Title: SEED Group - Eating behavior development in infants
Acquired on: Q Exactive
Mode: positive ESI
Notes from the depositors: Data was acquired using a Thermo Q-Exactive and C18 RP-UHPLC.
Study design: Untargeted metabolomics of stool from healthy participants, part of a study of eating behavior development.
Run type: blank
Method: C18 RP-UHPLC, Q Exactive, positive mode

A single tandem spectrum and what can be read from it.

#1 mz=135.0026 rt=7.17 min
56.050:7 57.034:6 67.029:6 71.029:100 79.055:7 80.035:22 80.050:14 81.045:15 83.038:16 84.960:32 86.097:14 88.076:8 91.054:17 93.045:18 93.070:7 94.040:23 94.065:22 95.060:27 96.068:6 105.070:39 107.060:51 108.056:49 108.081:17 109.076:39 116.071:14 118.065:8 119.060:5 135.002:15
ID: No confident match or formula.
